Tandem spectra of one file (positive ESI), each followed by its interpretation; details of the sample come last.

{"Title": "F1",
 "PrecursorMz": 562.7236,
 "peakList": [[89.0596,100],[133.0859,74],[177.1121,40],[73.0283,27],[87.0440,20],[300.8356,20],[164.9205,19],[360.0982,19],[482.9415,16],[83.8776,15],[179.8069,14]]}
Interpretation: Fragments with one fitting formula: 133.0859 C6H13O3+, 89.0596 C4H9O2+, 87.0440 C4H7O2+, 73.0283 C3H5O2+. Commonly read as 133.0859 (polyethylene glycol unit), 89.0596 (polyethylene glycol unit), though other structures fit. Eluted at 5 s. CE 35.

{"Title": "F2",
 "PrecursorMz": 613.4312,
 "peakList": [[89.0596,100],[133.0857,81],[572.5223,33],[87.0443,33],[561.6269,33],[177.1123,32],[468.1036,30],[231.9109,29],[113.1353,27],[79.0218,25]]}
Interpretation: Fragments with one fitting formula: 133.0857 C6H13O3+, 89.0596 C4H9O2+, 87.0443 C4H7O2+. Commonly read as 133.0857 (polyethylene glycol unit), 89.0596 (polyethylene glycol unit), though other structures fit. The spectrum may be mixed. Eluted at 5 s. CE 35.

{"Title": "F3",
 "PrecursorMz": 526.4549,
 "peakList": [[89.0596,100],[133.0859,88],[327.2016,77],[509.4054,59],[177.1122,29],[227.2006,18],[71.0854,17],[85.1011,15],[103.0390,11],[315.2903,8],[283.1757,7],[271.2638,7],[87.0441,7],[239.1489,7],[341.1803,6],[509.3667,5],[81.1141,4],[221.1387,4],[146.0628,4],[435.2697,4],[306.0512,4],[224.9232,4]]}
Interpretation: Fragments with one fitting formula: 133.0859 C6H13O3+, 103.0390 C4H7O3+, 89.0596 C4H9O2+, 87.0441 C4H7O2+, 85.1011 C6H13+, 71.0854 C5H11+. Commonly read as 133.0859 (polyethylene glycol unit), 89.0596 (polyethylene glycol unit), though other structures fit. Eluted at 7 s. CE 35.

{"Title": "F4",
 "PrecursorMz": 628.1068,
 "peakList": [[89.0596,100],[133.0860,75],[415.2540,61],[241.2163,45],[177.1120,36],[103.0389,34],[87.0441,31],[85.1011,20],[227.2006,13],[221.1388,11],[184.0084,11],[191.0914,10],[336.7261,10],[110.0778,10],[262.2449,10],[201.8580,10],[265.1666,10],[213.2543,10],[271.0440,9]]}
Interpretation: Fragments with one fitting formula: 133.0860 C6H13O3+, 103.0389 C4H7O3+, 89.0596 C4H9O2+, 87.0441 C4H7O2+, 85.1011 C6H13+. Commonly read as 133.0860 (polyethylene glycol unit), 89.0596 (polyethylene glycol unit), though other structures fit. The spectrum may be mixed. Eluted at 8 s. CE 35.

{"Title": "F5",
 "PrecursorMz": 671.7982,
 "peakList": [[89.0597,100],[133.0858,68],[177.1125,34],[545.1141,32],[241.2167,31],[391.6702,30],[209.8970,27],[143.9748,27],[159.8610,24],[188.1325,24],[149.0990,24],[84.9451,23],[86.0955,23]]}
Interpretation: Fragments with one fitting formula: 133.0858 C6H13O3+, 89.0597 C4H9O2+. Commonly read as 133.0858 (polyethylene glycol unit), 89.0597 (polyethylene glycol unit), though other structures fit. Eluted at 12 s. CE 35.

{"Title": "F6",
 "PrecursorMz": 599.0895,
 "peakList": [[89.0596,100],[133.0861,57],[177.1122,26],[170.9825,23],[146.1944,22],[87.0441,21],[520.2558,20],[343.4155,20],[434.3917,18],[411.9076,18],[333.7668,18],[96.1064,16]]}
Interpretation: Fragments with one fitting formula: 133.0861 C6H13O3+, 89.0596 C4H9O2+, 87.0441 C4H7O2+. Commonly read as 133.0861 (polyethylene glycol unit), 89.0596 (polyethylene glycol unit), though other structures fit. Eluted at 16 s. CE 35.

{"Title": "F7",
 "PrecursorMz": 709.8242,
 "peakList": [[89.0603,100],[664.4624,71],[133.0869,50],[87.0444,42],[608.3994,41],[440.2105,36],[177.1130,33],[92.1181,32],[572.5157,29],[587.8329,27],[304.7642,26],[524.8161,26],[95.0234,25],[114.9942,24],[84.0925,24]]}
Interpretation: Fragments with one fitting formula: 95.0234 C4H3N2O+, 89.0603 C4H9O2+, 87.0444 C4H7O2+. Commonly read as 89.0603 (polyethylene glycol unit), though other structures fit. Eluted at 18 s. CE 35.

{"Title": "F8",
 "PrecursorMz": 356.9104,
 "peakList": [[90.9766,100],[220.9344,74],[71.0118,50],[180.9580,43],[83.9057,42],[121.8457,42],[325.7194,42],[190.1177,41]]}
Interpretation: Reads as inorganic or metal-containing ion. Eluted at 20 s. CE 35.

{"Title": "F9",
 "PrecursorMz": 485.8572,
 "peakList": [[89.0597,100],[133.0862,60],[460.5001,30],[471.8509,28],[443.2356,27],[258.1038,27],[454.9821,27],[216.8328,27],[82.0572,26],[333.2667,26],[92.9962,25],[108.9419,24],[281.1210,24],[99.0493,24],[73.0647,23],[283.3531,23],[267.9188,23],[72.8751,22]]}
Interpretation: Fragments with one fitting formula: 133.0862 C6H13O3+, 89.0597 C4H9O2+, 73.0647 C4H9O+. Commonly read as 133.0862 (polyethylene glycol unit), 89.0597 (polyethylene glycol unit), though other structures fit. The spectrum may be mixed. Eluted at 23 s. CE 35.

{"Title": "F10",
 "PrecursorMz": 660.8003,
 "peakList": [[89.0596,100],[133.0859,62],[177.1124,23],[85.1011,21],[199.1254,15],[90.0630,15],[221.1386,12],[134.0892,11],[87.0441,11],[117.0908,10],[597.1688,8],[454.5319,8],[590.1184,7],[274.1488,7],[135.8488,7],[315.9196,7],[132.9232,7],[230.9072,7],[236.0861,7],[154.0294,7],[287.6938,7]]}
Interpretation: Fragments with one fitting formula: 133.0859 C6H13O3+, 117.0908 C6H13O2+, 89.0596 C4H9O2+, 87.0441 C4H7O2+, 85.1011 C6H13+. Commonly read as 133.0859 (polyethylene glycol unit), 89.0596 (polyethylene glycol unit), though other structures fit. Eluted at 23 s. CE 35.

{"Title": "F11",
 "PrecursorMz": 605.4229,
 "peakList": [[605.4240,100,"precursor"],[108.0475,7,"C3H10NOS+"],[176.1050,7,"C9H15NNaO+"],[138.0630,6,"C4H9N3NaO+"]]}
Interpretation: Best ion formula, uncertain: C35H58N4NaOS+. Eluted at 23 s. CE 35.

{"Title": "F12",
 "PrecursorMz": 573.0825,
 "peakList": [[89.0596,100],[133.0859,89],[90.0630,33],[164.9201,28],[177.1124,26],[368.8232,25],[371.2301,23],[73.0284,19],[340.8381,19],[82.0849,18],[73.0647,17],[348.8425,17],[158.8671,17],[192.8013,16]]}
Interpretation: Fragments with one fitting formula: 133.0859 C6H13O3+, 89.0596 C4H9O2+, 73.0647 C4H9O+, 73.0284 C3H5O2+. Commonly read as 133.0859 (polyethylene glycol unit), 89.0596 (polyethylene glycol unit), though other structures fit. Eluted at 24 s. CE 35.

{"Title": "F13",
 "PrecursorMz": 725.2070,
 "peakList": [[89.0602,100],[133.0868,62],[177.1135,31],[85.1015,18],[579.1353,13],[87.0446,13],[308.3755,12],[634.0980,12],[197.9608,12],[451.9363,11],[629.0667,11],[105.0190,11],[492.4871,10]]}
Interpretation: Fragments with one fitting formula: 89.0602 C4H9O2+, 87.0446 C4H7O2+, 85.1015 C6H13+. Commonly read as 89.0602 (polyethylene glycol unit), though other structures fit. Eluted at 28 s. CE 35.

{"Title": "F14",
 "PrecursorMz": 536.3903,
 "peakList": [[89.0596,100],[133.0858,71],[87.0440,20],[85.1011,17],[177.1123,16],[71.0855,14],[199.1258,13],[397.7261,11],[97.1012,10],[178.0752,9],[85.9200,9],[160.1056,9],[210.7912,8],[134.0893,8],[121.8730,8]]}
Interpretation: Fragments with one fitting formula: 133.0858 C6H13O3+, 97.1012 C7H13+, 89.0596 C4H9O2+, 87.0440 C4H7O2+, 85.1011 C6H13+, 71.0855 C5H11+. Commonly read as 133.0858 (polyethylene glycol unit), 89.0596 (polyethylene glycol unit), though other structures fit. Eluted at 36 s. CE 35.

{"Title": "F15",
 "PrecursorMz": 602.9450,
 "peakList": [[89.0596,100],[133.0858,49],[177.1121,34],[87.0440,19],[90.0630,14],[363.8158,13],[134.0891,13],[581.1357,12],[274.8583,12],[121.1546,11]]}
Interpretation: Fragments with one fitting formula: 133.0858 C6H13O3+, 89.0596 C4H9O2+, 87.0440 C4H7O2+. Commonly read as 133.0858 (polyethylene glycol unit), 89.0596 (polyethylene glycol unit), though other structures fit. The spectrum may be mixed. Eluted at 37 s. CE 35.

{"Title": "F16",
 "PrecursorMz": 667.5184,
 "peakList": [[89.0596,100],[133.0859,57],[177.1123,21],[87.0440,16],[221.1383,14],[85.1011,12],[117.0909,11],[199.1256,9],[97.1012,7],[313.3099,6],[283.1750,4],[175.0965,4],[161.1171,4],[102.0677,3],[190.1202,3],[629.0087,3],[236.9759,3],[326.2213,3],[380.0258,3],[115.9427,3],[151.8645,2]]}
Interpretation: Fragments with one fitting formula: 133.0859 C6H13O3+, 117.0909 C6H13O2+, 97.1012 C7H13+, 89.0596 C4H9O2+, 87.0440 C4H7O2+, 85.1011 C6H13+. Commonly read as 133.0859 (polyethylene glycol unit), 89.0596 (polyethylene glycol unit), though other structures fit. Eluted at 47 s. CE 35.

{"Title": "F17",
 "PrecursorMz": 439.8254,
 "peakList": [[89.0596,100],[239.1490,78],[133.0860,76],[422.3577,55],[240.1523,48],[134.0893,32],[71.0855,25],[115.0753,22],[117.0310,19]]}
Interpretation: Fragments with one fitting formula: 133.0860 C6H13O3+, 115.0753 C6H11O2+, 89.0596 C4H9O2+, 71.0855 C5H11+. Commonly read as 133.0860 (polyethylene glycol unit), 89.0596 (polyethylene glycol unit), though other structures fit. The spectrum may be mixed. Eluted at 49 s. CE 35.

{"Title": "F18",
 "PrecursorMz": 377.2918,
 "peakList": [[89.0597,100,"C4H9O2+"],[71.0855,65,"C5H11+"],[195.1227,64,"C8H19O5+"],[133.0859,40,"C6H13O3+"],[85.1011,33,"C6H13+"],[68.8844,14],[370.8843,14],[241.1209,13],[90.0793,13]]}
Interpretation: Best ion formula, uncertain: C20H41O6+. The spectrum may be mixed. Eluted at 49 s. CE 35.

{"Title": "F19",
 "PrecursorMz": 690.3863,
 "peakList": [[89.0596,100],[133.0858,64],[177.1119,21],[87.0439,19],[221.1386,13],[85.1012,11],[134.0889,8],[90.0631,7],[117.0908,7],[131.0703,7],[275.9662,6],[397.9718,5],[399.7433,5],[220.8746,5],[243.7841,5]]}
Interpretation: Formula candidates: C37H56NO11+ (70% of fragment height). Fragments with one fitting formula: 133.0858 C6H13O3+, 131.0703 C6H11O3+, 117.0908 C6H13O2+, 89.0596 C4H9O2+, 87.0439 C4H7O2+, 85.1012 C6H13+. Commonly read as 133.0858 (polyethylene glycol unit), 89.0596 (polyethylene glycol unit), though other structures fit. Eluted at 55 s. CE 35.

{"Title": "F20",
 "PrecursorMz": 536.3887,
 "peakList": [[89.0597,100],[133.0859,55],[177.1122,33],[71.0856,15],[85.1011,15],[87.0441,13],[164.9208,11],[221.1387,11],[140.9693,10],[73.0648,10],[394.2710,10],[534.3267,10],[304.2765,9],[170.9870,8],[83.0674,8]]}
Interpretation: Fragments with one fitting formula: 133.0859 C6H13O3+, 89.0597 C4H9O2+, 87.0441 C4H7O2+, 85.1011 C6H13+, 73.0648 C4H9O+, 71.0856 C5H11+. Commonly read as 133.0859 (polyethylene glycol unit), 89.0597 (polyethylene glycol unit), though other structures fit. Eluted at 59 s. CE 35.

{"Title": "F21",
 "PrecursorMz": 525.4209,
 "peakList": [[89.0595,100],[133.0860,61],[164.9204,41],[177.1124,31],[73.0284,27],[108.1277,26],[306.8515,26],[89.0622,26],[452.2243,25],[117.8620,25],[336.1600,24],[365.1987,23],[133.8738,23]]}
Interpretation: Fragments with one fitting formula: 133.0860 C6H13O3+, 89.0595 C4H9O2+, 73.0284 C3H5O2+. Commonly read as 133.0860 (polyethylene glycol unit), 89.0595 (polyethylene glycol unit), though other structures fit. Eluted at 60 s. CE 35.

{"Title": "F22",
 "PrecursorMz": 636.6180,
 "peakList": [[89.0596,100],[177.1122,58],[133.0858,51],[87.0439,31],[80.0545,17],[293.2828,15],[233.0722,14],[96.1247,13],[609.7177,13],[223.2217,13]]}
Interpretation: Fragments with one fitting formula: 133.0858 C6H13O3+, 89.0596 C4H9O2+, 87.0439 C4H7O2+. Commonly read as 133.0858 (polyethylene glycol unit), 89.0596 (polyethylene glycol unit), though other structures fit. Eluted at 64 s. CE 35.

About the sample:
Organism or sample type: Homo sapiens
Acquired on: Obitrap ID-X Tribrid
Time: 2-10 days (fresh, pre-placement)
Material: tibial bone
Method: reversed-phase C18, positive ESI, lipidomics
Clinical group: deceased body donor
Decomposition stage: Fresh
Data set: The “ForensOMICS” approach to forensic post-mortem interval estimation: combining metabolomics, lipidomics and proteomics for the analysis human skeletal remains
